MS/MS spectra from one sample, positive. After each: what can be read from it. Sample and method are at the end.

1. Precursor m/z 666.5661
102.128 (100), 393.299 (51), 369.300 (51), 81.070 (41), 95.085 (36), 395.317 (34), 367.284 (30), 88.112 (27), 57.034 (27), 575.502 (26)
Tentative composition C40H76NO6+. Estimated probability 0.82. Elutes at 1310 s. Energy setting: 30.
Annotated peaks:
57.034 = C3H5O+
81.070 = C6H9+
95.085 = C7H11+
367.284 = C22H39O4+
393.299 = C24H41O4+
575.502 = C37H67O4+ loss of C3H9NO2

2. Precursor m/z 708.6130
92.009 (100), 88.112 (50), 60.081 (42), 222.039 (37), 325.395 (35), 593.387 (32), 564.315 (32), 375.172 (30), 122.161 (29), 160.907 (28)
Small ions: 88.112 C5H14N+, 60.081 C3H10N+. Elutes at 1310 s. Energy setting: 30.

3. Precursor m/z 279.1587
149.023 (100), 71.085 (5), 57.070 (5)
Tentatively MEHP, CCCCC(CC)COC(=O)c1ccccc1C(=O)O (C16H22O4, [M+H]+). Estimated probability 0.67. Elutes at 1309 s. Energy setting: 30.
Annotated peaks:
57.070 = C4H9+
71.085 = C5H11+
149.023 = C8H5O3+ loss of C8H18O
Candidates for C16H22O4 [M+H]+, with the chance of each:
MEHP, CCCCC(CC)COC(=O)c1ccccc1C(=O)O 0.67
Octyl hydrogen phthalate, CCCCCCCCOC(=O)c1ccccc1C(=O)O 0.04
none of these 0.29

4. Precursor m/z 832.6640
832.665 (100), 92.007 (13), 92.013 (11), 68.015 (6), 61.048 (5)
The ion is C48H91NNaO8+. Another ion of the same compound would help confirm this. Elutes at 1312 s. Energy setting: 30.

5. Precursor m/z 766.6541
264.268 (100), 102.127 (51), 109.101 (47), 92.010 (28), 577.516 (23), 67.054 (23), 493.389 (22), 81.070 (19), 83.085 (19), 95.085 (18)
Probably HexCer 40:1;O2, C46H89NO8, as [M+H-H2O]+. Estimated probability 0.76. Elutes at 1310 s. Energy setting: 30.
Annotated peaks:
67.054 = C5H7+
81.070 = C6H9+
83.085 = C6H11+
95.085 = C7H11+
102.127 = C6H16N+
109.101 = C8H13+
264.268 = C18H34N+
493.389 = C30H53O5+
577.516 = C37H69O4+ loss of C9H19NO3

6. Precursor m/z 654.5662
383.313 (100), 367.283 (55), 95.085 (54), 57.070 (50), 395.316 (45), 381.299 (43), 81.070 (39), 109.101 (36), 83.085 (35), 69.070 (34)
Tentative composition C39H76NO6+. Estimated probability 0.82. Elutes at 1311 s. Energy setting: 30.
Annotated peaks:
57.070 = C4H9+
69.070 = C5H9+
81.070 = C6H9+
83.085 = C6H11+
95.085 = C7H11+
109.101 = C8H13+
367.283 = C22H39O4+
381.299 = C23H41O4+
395.316 = C24H43O4+

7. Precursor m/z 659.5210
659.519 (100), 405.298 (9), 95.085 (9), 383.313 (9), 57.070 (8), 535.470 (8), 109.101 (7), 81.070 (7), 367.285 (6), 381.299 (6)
Tentative composition C39H72NaO6+. Elutes at 1311 s. Energy setting: 30.
Annotated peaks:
57.070 = C4H9+
81.070 = C6H9+
95.085 = C7H11+
109.101 = C8H13+
367.285 = C22H39O4+
381.299 = C23H41O4+
383.313 = C21H44NaO4+
659.519 = C39H72NaO6+ (precursor)

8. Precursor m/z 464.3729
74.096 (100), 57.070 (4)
Tentative composition C28H50NO4+. Estimated probability 0.78. Elutes at 1312 s. Energy setting: 30.
Annotated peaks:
57.070 = C4H9+
74.096 = C4H12N+

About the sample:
Organism or sample type: Mus musculus
Instrument: Thermo Q Exactive Orbitrap
Sample: material: differentiated adipocytes (cultured cells); dose: 100 uM; treatment: branched-chain fatty acid mix (iso-FA 16:0, iso-FA 17:0, anteiso-FA 17:0); strain: 3T3-L1; time: 96 h; genotype: wild type
Dataset: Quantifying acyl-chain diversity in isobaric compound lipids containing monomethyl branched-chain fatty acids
